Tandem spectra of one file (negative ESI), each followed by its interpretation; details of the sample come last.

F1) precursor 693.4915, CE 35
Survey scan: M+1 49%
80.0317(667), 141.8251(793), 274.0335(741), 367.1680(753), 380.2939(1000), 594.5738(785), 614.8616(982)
Ion formula probably C38H68F3O7-. Another ion of the same compound would help confirm this. Much of the strong signal is not assigned to this ion. Elutes at 4.5 min.

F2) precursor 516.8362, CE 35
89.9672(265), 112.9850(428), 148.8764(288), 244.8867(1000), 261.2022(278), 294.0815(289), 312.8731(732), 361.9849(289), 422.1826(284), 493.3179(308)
Reads as inorganic or metal-containing ion. The spectrum may be mixed. Elutes at 4.5 min.

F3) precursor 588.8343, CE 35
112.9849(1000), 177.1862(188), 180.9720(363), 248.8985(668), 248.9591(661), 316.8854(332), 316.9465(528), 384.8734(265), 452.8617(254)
Reads as inorganic or metal-containing ion. The spectrum may be mixed. Elutes at 4.5 min.

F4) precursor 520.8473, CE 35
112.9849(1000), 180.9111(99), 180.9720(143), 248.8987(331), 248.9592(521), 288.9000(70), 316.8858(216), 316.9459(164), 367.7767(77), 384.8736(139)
Reads as inorganic or metal-containing ion. The spectrum may be mixed. Elutes at 4.5 min.

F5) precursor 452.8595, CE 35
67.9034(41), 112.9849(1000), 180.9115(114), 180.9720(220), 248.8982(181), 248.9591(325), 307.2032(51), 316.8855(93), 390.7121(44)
Reads as inorganic or metal-containing ion. The spectrum may be mixed. Elutes at 4.5 min.

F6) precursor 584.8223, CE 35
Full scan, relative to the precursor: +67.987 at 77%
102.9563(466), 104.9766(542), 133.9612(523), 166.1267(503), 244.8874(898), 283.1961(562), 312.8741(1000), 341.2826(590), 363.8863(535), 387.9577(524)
Reads as inorganic or metal-containing ion. Elutes at 4.5 min.

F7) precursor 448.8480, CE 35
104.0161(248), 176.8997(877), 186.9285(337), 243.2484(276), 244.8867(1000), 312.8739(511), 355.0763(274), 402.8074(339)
Reads as inorganic or metal-containing ion. The spectrum may be mixed. Elutes at 4.5 min.

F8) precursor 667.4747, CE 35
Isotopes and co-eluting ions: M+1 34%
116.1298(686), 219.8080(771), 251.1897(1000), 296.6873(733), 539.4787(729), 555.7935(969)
Ion formula probably C38H67O9-. Another ion of the same compound would help confirm this. Much of the strong signal is not assigned to this ion. Elutes at 4.5 min.

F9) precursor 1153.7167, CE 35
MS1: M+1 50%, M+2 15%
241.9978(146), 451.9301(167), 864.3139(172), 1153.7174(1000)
Ion formula probably C57H103N2O21-. The selected precursor is its M+2 isotope peak. Elutes at 4.5 min.

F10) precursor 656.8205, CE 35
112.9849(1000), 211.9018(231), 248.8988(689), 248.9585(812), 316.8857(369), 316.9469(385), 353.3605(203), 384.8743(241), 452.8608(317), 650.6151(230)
Reads as inorganic or metal-containing ion. The spectrum may be mixed. Elutes at 4.6 min.

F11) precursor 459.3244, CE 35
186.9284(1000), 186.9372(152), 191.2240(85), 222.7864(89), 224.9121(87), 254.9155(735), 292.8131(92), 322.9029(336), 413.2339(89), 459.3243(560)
Ion formula probably C32H43O2-. Another ion of the same compound would help confirm this. Much of the strong signal is not assigned to this ion. The spectrum may be mixed. Elutes at 4.6 min.

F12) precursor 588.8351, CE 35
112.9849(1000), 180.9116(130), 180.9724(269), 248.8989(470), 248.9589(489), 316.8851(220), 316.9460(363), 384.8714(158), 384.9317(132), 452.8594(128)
Reads as inorganic or metal-containing ion. The spectrum may be mixed. Elutes at 4.6 min.

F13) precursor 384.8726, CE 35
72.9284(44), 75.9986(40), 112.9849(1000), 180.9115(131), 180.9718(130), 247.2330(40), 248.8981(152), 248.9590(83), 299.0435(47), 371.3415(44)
Reads as inorganic or metal-containing ion. The spectrum may be mixed. Elutes at 4.6 min.

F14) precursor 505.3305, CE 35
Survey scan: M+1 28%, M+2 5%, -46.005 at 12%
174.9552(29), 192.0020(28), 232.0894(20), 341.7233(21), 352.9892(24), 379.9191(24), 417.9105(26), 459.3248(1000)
Mass differences fit CH2O2 to 459.3248. Ion formula C33H45O4-; adduct and structure open. This scan alone may not settle the call. Elutes at 4.6 min.

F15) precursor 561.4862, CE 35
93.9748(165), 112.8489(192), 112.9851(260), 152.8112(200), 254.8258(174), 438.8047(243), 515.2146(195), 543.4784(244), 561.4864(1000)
Ion formula probably C36H65O4-. Another ion of the same compound would help confirm this. Much of the strong signal is not assigned to this ion. The spectrum may be mixed. Elutes at 4.6 min.

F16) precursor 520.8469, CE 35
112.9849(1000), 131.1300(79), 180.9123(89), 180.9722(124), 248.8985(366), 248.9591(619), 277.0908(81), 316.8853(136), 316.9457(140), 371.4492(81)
Reads as inorganic or metal-containing ion. The spectrum may be mixed. Elutes at 4.6 min.

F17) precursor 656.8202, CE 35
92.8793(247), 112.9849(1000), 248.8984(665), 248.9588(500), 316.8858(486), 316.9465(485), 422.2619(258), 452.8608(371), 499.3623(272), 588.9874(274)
Reads as inorganic or metal-containing ion. The spectrum may be mixed. Elutes at 4.6 min.

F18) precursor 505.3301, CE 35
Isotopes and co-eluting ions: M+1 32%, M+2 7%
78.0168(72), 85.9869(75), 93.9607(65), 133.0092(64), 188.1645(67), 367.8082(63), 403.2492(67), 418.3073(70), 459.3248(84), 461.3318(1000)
Ion formula C33H45O4-; adduct and structure open. This scan alone may not settle the call. Much of the strong signal is not assigned to this ion. Elutes at 4.6 min.

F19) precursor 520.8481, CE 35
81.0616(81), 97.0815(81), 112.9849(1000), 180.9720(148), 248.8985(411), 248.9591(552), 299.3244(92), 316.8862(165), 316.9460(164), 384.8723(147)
Reads as inorganic or metal-containing ion. The spectrum may be mixed. Elutes at 4.6 min.

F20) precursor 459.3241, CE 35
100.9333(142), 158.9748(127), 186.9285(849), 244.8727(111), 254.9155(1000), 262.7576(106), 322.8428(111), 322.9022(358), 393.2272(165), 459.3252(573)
Ion formula probably C32H43O2-. Another ion of the same compound would help confirm this. Much of the strong signal is not assigned to this ion. The spectrum may be mixed. Elutes at 4.7 min.

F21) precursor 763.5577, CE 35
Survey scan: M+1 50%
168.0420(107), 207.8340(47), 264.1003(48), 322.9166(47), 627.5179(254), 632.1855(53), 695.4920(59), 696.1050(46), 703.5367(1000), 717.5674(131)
Mass differences fit C2H4O2 to 703.5367. Probably SM 34:1;O3, C39H79N2O7P, as [M+HCOO]-. This scan alone may not settle the call. Elutes at 4.7 min.

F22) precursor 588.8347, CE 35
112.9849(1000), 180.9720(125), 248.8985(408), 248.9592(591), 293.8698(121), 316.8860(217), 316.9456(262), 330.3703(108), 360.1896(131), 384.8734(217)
Reads as inorganic or metal-containing ion. The spectrum may be mixed. Elutes at 4.7 min.

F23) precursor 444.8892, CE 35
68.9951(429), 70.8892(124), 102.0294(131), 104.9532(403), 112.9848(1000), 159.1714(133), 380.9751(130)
Reads as inorganic or metal-containing ion. The spectrum may be mixed. Elutes at 4.7 min.

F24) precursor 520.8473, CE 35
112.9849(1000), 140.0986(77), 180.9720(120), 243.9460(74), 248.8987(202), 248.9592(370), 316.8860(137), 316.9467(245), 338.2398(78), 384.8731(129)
Reads as inorganic or metal-containing ion. The spectrum may be mixed. Elutes at 4.7 min.

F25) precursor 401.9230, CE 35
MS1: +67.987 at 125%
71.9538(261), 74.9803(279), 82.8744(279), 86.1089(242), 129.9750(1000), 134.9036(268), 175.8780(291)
Reads as inorganic or metal-containing ion. Elutes at 4.8 min.

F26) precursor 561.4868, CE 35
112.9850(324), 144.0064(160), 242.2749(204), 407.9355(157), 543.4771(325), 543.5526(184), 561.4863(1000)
Mass differences fit H2O to 543.4771. Ion formula probably C36H65O4-. Elutes at 4.8 min.

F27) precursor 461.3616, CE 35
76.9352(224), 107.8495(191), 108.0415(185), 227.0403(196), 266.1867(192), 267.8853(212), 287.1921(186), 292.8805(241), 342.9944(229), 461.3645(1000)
Ion formula C29H49O4-; adduct and structure open. This scan alone may not settle the call. The spectrum may be mixed. Elutes at 4.8 min.

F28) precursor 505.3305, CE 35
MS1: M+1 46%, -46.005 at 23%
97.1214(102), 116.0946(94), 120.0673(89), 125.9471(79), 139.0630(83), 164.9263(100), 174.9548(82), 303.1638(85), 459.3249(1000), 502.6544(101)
Mass differences fit CH2O2 to 459.3249. Ion formula C33H45O4-; adduct and structure open. This scan alone may not settle the call. Elutes at 4.8 min.

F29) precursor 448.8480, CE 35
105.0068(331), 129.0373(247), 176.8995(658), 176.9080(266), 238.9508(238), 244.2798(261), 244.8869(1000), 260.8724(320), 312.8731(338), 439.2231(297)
Reads as inorganic or metal-containing ion. This scan alone may not settle the call. The spectrum may be mixed. Elutes at 4.8 min.

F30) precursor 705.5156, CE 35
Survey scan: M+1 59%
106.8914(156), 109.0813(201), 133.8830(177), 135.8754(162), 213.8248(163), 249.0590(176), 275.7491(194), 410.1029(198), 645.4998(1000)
Ion formula probably C37H74N2O8P-. This scan alone may not settle the call. Much of the strong signal is not assigned to this ion. Elutes at 4.8 min.

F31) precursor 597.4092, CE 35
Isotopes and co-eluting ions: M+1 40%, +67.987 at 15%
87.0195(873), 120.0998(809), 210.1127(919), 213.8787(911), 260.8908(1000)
Ion formula probably C35H58NaO6-. Another ion of the same compound would help confirm this. Much of the strong signal is not assigned to this ion. Elutes at 4.8 min.

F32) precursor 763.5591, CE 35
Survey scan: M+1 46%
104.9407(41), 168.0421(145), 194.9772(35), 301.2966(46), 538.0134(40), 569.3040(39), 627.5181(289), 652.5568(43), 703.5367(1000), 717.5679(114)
Mass differences fit C2H4O2 to 703.5367. Probably SM 34:1;O3, C39H79N2O7P, as [M+HCOO]-. This scan alone may not settle the call. Elutes at 4.8 min.

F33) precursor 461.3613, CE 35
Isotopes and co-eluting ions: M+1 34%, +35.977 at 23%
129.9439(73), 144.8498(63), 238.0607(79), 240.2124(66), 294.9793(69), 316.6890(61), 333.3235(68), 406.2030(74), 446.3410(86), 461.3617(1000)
Ion formula C29H49O4-; adduct and structure open. This scan alone may not settle the call. Elutes at 4.8 min.

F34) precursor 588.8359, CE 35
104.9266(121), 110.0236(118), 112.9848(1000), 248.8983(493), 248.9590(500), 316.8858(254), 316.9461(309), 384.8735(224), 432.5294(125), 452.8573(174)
Reads as inorganic or metal-containing ion. The spectrum may be mixed. Elutes at 4.8 min.

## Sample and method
Organism or sample type: Homo sapiens
Mass spectrometer: Obitrap ID-X Tribrid
Material: tibial bone
Time: 2-10 days (fresh, pre-placement)
Method: HILIC, negative ESI, metabolomics
Clinical group: deceased body donor
Decomposition stage: Fresh
Project: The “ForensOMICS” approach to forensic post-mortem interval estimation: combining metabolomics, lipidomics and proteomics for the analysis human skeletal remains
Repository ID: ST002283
